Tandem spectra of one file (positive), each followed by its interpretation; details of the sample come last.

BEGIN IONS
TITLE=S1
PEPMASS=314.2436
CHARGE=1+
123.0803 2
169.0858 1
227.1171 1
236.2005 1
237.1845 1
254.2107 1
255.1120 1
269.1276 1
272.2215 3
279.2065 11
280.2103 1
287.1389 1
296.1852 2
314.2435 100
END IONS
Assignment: Tentative composition C19H33NNaO+. Another ion of the same compound would help confirm this. Observed at 244 s.

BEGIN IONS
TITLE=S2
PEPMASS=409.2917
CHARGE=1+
100.0952 2
109.0649 2 C7H9O+
115.0752 3 C6H11O2+
123.0802 3 C8H11O+
141.0905 2 C8H13O2+
141.1133 14 C6H13N4+
195.1488 3 C11H19N2O+
209.0781 2 C7H9N6O2+
212.1757 12 C11H22N3O+
254.1978 2 C12H24N5O+
269.1857 5 C14H25N2O3+
367.2701 20 C19H35N4O3+ (loss of CH2N2)
368.2740 4
409.2920 100 C20H37N6O3+ precursor
END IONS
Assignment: Ion formula C20H37N6O3+; adduct and structure open. Observed at 187 s.
Possible structures for C20H38N6O4 [M+H-H2O]+ (probability): 0.29 leupeptin, CC(=O)NC(CC(C)C)C(=O)NC(CC(C)C)C(=O)NC(C=O)CCCNC(=N)N | 0.71 other

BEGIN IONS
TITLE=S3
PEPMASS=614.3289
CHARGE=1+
237.1344 5
396.2030 4
405.2607 18
413.2293 4
431.2399 100 C21H31N6O4+
432.2430 17
596.3188 24 C30H42N7O6+ (loss of H2O)
597.3217 5
END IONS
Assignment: Tentative composition C30H44N7O7+. Observed at 272 s.

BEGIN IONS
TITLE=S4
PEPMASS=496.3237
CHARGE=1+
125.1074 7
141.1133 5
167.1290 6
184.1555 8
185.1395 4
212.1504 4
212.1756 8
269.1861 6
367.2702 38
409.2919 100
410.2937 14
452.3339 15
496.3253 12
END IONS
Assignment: Neutral losses: CO2 to 452.3339. Low-mass fragments fit 167.1290 C8H15N4+, 125.1074 C7H13N2+. Observed at 195 s.

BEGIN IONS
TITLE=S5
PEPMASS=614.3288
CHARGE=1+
237.1342 6
396.2025 5
405.2604 19
413.2290 5
431.2395 100 C21H31N6O4+
432.2425 15
596.3184 20 C30H42N7O6+ (loss of H2O)
597.3214 5
END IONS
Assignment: Tentative composition C30H44N7O7+. Observed at 236 s.

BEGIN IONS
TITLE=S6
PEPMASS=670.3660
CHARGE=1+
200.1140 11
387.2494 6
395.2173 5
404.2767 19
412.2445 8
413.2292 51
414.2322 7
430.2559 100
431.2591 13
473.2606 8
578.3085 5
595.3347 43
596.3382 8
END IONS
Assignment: Neutral losses: C2H5NO2 to 595.3347. Observed at 241 s.

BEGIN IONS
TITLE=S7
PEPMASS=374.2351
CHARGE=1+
109.1012 13 C8H13+
121.1012 10 C9H13+
123.1167 14 C9H15+
133.1011 7 C10H13+
135.1167 9 C10H15+
137.0961 8 C9H13O+
137.1324 15 C10H17+
175.1481 12 C13H19+
231.2107 13 C17H27+
247.2057 9 C17H27O+
248.2372 17 C17H30N+
249.2212 100 C17H29O+
250.2245 9
267.2318 13 C17H31O2+
END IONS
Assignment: C19H36NO4S+; most likely C19H35NO4S as [M+H]+. No structure assigned. Observed at 382 s.

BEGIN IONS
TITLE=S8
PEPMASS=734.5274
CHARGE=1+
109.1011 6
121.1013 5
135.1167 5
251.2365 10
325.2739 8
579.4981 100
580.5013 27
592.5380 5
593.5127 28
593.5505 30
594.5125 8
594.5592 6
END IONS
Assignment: Low-mass fragments fit 135.1167 C10H15+, 109.1011 C8H13+. Observed at 501 s.

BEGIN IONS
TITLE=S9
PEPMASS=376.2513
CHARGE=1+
107.0855 32 C8H11+
108.0113 79 C2H6NO2S+
109.1012 49 C8H13+
121.1011 82 C9H13+
123.1168 37 C9H15+
135.1167 54 C10H15+
137.1324 100 C10H17+
149.1324 37 C11H17+
233.2263 56 C17H29+
235.2054 85 C16H27O+
251.2368 84 C17H31O+
268.2632 54 C17H34NO+
269.2473 53 C17H33O2+
340.2304 42 C19H34NO2S+ (loss of 2 H2O)
END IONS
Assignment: C19H38NO4S+; most likely C19H37NO4S as [M+H]+. No structure assigned. Observed at 352 s.

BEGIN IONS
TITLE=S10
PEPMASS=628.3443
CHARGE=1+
237.1343 6
251.1498 6
362.1821 4 C17H24N5O4+
405.2605 31
410.2180 5
419.2761 17
427.2447 4
431.2397 73 C21H31N6O4+
432.2428 10
445.2553 100 C22H33N6O4+
446.2586 14
610.3344 52 C31H44N7O6+ (loss of H2O)
611.3373 10
END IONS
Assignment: Tentative composition C31H46N7O7+. This scan alone may not settle the call. Observed at 261 s.

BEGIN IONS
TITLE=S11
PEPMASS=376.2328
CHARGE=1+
260.2008 58 C17H26NO+
261.1849 11 C17H25O2+
261.2040 6
266.2113 8 C16H28NO2+
278.2114 96 C17H28NO2+ (loss of CH6O5)
279.1954 22 C17H27O3+ (loss of CH7NO4)
279.2146 12
284.2218 8 C16H30NO3+ (loss of C2H4O4)
296.2220 48 C17H30NO3+ (loss of CH4O4)
297.2254 5
310.2011 22 C17H28NO4+ (loss of CH6O3)
314.2325 100 C17H32NO4+ (loss of CH2O3)
315.2361 11
322.2013 8 C18H28NO4+ (loss of 3 H2O)
END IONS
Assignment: Tentative composition C18H34NO7+. Observed at 289 s.

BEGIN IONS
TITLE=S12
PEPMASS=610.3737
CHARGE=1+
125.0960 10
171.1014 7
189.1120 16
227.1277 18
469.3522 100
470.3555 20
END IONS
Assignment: Tentative formulas, best first: C36H52NO7+ (97% of fragment height). Under C36H52NO7+: assigned ions: 227.1277 C12H19O4+, 189.1120 C9H17O4+, 171.1014 C9H15O3+, 125.0960 C8H13O+. Observed at 440 s.

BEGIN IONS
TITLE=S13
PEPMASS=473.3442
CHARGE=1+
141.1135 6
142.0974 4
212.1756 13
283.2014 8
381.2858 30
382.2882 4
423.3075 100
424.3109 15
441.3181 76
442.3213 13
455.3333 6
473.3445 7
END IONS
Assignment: Neutral losses: CH4O to 441.3181. Observed at 188 s.

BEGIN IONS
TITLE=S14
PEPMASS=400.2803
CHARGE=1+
100.0391 1 C4H6NO2+
118.0496 1 C4H8NO3+
123.0415 1
123.0802 1 C8H11O+
205.1949 1 C15H25+
223.2054 4 C15H27O+
265.2271 8 C16H29N2O+
266.2304 1
283.2375 1 C16H31N2O2+
300.2642 8 C16H34N3O2+
382.2697 15 C20H36N3O4+ (loss of H2O)
383.2725 2
400.2803 100 C20H38N3O5+ precursor
END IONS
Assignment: Tentative composition C20H38N3O5+. Observed at 318 s.

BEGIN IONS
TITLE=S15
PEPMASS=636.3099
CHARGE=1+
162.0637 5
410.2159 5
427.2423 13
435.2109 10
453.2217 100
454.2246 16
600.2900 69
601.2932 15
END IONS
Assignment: C30H46N5O8S+; most likely C30H45N5O8S as [M+H]+. No structure assigned. This scan alone may not settle the call. Observed at 255 s.

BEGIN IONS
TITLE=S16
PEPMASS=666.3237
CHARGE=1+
158.0963 13 C11H12N+
176.1070 12 C11H14NO+
183.0877 18 C7H11N4O2+
220.0967 11 C12H14NO3+
237.1345 21
254.1609 19
256.1766 15 C11H22N5O2+
282.1560 43
300.1666 100
348.1663 22
439.2453 17
457.2553 18
475.2659 12 C23H35N6O5+
501.2455 69 C24H33N6O6+
END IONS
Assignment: C33H44N7O8+; most likely C33H43N7O8 as [M+H]+. No structure assigned. Observed at 277 s.

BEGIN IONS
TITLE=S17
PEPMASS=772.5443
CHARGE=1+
120.9661 9
158.9639 9
226.9513 58
227.9548 15
346.2794 8
347.2928 13
443.2523 11 C21H41NaO6P+
595.5277 15
616.4988 24
617.5100 52 C37H70NaO5+
618.5159 10
714.4756 35
715.4868 100 C37H73NaO9P+ (loss of C3H7N)
716.4919 23
END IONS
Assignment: Tentative composition C40H80NNaO9P+. Observed at 648 s.

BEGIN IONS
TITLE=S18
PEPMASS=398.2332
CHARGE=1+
101.0598 1 C5H9O2+
107.0852 1 C8H11+
111.0802 1 C7H11O+
113.0594 1 C6H9O2+
123.0414 2 C5H8NaO2+
123.0802 2 C8H11O+
125.0594 1 C7H9O2+
137.0572 1 C6H10NaO2+
137.0961 1 C9H13O+
158.0498 1
207.1000 1 C10H16NaO3+
209.0780 3 C9H14NaO4+
308.2557 10 C17H35NNaO2+ (loss of C2H2O2S)
398.2334 100 C19H37NNaO4S+ precursor
END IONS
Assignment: C19H37NNaO4S+; most likely C19H37NO4S as [M+Na]+. No structure assigned. Another ion of the same compound would help confirm this. Observed at 353 s.

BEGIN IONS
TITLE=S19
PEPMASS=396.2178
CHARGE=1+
113.0594 1 C6H9O2+
115.0752 1 C6H11O2+
123.0415 2 C5H8NaO2+
123.0803 3 C8H11O+
131.0700 1 C6H11O3+
137.0571 1 C6H10NaO2+
151.1114 1 C10H15O+
207.0993 1 C10H16NaO3+
209.0785 3 C9H14NaO4+
223.0941 1 C10H16NaO4+
237.1098 1 C11H18NaO4+
267.1200 1
306.2400 11 C17H33NNaO2+ (loss of C2H2O2S)
396.2178 100 C19H35NNaO4S+ precursor
END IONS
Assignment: C19H35NNaO4S+; most likely C19H35NO4S as [M+Na]+. No structure assigned. Another ion of the same compound would help confirm this. Observed at 378 s.

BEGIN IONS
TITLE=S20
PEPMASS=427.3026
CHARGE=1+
212.1755 5 C11H22N3O+
367.2700 25 C19H35N4O3+ (loss of CH4N2O)
409.2917 100 C20H37N6O3+ (loss of H2O)
410.2949 12
427.3023 17 C20H39N6O4+ precursor
END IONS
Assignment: [M+H]+ of C20H38N6O4; probably leupeptin, CC(=O)NC(CC(C)C)C(=O)NC(CC(C)C)C(=O)NC(C=O)CCCNC(=N)N or a near isomer. Class: Carboxylic acids and derivatives. Observed at 196 s.
Possible structures for C20H38N6O4 [M+H]+ (probability): 0.86 leupeptin, CC(=O)NC(CC(C)C)C(=O)NC(CC(C)C)C(=O)NC(C=O)CCCNC(=N)N | 0.04 Acetyl-leucyl-isoleucyl-argininal, CCC(C)C(NC(=O)C(CC(C)C)NC(C)=O)C(=O)NC(C=O)CCCNC(=N)N | 0.10 other

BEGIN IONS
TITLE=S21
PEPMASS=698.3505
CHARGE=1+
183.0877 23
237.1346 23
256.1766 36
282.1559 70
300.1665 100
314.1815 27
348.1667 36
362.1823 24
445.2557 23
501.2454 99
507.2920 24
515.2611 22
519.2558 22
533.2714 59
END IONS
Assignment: No confident match or formula. Observed at 292 s.

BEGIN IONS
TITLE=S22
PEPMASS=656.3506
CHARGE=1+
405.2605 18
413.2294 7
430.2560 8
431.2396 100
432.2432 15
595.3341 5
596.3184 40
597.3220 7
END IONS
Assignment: No annotation. Observed at 252 s.

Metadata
Sample origin: Streptomyces sp.
Mass spectrometer: Q Exactive
Study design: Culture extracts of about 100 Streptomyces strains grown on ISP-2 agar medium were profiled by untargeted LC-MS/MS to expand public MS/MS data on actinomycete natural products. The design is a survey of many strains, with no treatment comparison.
Extract: methanol
Material: culture extract
Time: 14 days
Medium: ISP-2 agar
Method: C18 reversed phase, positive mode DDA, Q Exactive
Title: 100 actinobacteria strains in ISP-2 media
